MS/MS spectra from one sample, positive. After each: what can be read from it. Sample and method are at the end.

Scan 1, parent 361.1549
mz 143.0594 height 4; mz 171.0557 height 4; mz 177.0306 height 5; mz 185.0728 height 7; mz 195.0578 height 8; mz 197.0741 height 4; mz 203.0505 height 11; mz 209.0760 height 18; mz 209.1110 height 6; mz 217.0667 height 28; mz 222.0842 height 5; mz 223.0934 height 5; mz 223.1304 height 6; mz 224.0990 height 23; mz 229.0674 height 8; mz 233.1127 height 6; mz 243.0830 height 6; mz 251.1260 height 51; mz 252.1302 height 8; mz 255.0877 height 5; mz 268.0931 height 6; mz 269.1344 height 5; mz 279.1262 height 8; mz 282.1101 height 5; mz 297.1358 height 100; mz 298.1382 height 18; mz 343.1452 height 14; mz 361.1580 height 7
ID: Formula candidates: C20H23F2N2S+, score 0.91; C14H25N4O5S+, score 0.09. Top candidate: [M+H]+ of C20H22F2N2S. If C20H23F2N2S+: main product ions: 268.0931 C17H12F2N+, 251.1260 C15H20FS+, 233.1127 C15H15F2+, 209.1110 C11H17N2S+, 209.0760 C15H10F+. RT 195 s.

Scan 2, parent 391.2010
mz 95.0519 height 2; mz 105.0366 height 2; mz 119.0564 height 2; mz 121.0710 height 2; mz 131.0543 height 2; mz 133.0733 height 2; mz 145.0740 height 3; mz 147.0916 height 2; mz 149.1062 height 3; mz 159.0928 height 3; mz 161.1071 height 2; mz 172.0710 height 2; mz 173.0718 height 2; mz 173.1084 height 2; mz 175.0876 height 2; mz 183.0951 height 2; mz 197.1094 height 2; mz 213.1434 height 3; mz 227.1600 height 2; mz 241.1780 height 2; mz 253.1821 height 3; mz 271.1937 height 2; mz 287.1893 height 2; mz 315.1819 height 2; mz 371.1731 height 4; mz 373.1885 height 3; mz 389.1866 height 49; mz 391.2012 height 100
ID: Tentative composition C24H27N2O3+. This scan alone may not settle the call. RT 208 s.

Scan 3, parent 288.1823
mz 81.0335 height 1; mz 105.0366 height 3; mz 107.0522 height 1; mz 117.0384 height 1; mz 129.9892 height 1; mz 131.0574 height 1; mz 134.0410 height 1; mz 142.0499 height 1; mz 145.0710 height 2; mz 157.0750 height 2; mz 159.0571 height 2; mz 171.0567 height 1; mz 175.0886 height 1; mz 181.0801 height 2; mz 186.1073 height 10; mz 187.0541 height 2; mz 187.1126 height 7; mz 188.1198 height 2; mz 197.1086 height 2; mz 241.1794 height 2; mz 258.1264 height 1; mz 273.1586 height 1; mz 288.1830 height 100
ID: Low-mass fragments fit 142.0499 C6H8NO3+, 81.0335 C5H5O+. RT 194 s.

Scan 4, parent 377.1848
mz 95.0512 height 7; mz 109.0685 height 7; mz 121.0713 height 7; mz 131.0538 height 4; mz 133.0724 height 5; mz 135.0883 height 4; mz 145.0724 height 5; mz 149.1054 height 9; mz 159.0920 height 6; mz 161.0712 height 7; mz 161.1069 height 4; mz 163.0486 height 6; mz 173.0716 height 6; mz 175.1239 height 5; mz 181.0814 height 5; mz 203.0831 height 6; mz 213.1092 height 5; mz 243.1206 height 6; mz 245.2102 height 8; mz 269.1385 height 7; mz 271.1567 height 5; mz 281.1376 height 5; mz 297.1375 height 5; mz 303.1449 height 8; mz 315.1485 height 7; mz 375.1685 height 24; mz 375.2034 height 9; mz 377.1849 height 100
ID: Low-mass fragments fit 161.1069 C10H13N2+, 159.0920 C10H11N2+. RT 197 s.

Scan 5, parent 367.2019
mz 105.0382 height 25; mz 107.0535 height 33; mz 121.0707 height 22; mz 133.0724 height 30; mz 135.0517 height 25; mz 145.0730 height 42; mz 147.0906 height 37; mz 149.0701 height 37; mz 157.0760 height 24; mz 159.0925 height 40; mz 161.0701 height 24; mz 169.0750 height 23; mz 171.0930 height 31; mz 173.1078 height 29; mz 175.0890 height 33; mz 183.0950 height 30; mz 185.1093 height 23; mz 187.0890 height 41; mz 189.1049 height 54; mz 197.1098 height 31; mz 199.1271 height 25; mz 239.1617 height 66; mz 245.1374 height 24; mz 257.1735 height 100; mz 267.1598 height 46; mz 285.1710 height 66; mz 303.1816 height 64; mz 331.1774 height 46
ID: Tentative composition C22H27N2O3+. Some main peaks are unassigned, so the spectrum may be mixed. RT 210 s.

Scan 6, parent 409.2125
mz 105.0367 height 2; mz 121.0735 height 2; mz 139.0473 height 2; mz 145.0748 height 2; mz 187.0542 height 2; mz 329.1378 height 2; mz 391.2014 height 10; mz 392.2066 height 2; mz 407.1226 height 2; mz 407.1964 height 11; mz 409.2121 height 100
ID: Tentative composition C24H29N2O4+. This scan alone may not settle the call. RT 166 s.

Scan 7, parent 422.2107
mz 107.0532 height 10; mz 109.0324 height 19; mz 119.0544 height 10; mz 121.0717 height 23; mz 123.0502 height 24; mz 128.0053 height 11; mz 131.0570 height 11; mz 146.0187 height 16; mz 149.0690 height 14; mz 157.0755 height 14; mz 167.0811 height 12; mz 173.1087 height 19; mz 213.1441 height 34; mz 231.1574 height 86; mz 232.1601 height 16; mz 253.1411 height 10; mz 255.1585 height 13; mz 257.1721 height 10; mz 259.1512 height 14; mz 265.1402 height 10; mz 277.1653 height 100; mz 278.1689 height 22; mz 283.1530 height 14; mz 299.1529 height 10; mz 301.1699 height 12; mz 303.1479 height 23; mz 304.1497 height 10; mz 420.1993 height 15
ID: Low-mass fragments fit 167.0811 C8H11N2O2+, 157.0755 C10H9N2+. RT 202 s.

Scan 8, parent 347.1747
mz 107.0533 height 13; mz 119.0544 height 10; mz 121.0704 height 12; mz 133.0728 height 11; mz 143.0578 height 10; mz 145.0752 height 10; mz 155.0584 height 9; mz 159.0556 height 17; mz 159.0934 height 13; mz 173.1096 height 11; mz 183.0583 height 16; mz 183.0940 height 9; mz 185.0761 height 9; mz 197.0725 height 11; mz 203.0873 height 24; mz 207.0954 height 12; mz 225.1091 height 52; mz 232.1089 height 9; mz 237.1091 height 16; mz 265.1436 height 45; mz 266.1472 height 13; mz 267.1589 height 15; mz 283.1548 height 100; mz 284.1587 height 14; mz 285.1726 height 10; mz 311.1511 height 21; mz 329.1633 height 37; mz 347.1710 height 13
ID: Mass differences fit H2O to 329.1633. RT 192 s.

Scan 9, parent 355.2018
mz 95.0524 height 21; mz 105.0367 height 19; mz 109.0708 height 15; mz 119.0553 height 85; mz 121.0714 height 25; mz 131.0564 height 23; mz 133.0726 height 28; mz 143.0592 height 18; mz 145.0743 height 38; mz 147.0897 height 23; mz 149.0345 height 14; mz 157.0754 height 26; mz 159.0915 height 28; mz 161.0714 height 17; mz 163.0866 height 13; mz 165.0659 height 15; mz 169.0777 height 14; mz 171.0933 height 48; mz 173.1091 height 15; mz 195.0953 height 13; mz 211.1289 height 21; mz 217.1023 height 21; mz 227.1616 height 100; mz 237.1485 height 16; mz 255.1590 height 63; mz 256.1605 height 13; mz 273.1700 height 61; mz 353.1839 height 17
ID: Low-mass fragments fit 159.0915 C10H11N2+. RT 197 s.

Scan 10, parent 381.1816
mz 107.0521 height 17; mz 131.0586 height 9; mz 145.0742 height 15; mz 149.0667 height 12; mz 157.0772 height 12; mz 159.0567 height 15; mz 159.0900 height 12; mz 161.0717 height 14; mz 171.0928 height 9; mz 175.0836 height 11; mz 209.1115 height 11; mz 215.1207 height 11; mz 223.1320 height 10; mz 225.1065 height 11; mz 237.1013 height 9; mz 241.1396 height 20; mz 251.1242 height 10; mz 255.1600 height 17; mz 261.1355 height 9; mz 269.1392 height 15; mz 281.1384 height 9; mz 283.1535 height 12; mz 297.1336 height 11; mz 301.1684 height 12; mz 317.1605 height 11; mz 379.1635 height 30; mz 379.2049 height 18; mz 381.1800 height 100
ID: Likely formula C22H24N2O4 ([M+H]+, ion C22H25N2O4+). RT 176 s.

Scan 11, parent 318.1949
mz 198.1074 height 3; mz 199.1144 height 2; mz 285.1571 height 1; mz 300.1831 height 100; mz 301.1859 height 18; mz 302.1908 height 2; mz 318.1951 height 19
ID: Formula candidates: C15H29ClN3O2+, score 0.14. Mass differences fit H2O to 300.1831. RT 187 s.

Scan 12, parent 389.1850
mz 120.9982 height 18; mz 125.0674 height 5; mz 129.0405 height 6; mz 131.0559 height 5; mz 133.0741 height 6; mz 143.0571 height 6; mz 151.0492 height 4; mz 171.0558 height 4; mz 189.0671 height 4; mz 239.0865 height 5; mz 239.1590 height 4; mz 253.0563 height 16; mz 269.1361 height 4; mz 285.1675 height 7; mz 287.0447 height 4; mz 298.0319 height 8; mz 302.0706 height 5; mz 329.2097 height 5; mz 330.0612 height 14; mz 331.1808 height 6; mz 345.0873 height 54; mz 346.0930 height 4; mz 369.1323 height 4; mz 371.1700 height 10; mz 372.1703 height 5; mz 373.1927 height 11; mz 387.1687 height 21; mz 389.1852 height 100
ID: Tentative composition C22H26N2NaO3+. This ion alone may not settle the call. RT 203 s.

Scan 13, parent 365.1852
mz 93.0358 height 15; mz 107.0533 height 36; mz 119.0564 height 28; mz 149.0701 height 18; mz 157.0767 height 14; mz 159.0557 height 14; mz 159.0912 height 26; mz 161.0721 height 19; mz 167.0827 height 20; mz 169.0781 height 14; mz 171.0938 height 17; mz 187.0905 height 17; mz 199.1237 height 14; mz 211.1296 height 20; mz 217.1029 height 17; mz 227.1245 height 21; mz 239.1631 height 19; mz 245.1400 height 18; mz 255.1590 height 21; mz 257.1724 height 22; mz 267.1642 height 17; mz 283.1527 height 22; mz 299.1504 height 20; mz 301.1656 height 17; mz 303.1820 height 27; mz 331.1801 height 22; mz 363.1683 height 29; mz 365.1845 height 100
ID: Tentative composition C22H25N2O3+. This scan alone may not settle the call. RT 189 s.

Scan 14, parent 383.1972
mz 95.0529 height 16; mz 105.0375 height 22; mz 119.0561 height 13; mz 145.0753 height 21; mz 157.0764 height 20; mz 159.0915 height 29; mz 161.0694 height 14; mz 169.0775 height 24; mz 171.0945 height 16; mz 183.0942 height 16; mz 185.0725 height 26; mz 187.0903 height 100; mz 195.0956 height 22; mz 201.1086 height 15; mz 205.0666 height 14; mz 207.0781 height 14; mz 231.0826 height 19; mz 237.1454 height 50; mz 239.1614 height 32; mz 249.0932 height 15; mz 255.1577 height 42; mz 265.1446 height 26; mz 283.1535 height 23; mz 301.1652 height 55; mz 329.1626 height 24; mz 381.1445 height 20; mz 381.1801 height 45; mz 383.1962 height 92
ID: Tentative composition C22H27N2O4+. RT 171 s.

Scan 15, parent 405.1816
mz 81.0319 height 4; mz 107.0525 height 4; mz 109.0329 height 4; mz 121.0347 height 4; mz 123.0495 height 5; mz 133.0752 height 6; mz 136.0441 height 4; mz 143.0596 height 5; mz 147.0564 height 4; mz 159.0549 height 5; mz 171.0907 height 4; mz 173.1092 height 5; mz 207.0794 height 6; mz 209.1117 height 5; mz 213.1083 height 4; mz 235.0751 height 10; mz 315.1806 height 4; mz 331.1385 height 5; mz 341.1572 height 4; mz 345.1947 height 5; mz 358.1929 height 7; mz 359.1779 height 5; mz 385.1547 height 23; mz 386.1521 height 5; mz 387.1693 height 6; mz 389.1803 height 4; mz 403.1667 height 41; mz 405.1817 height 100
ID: Tentative composition C24H25N2O4+. RT 206 s.

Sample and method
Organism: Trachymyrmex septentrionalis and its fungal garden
MS platform: impact HD
Run details: material: fungus garden; extract: dichloromethane:methanol 2:1; latitude and longitude as deposited: 39.87 N, 74.53 W
Dataset: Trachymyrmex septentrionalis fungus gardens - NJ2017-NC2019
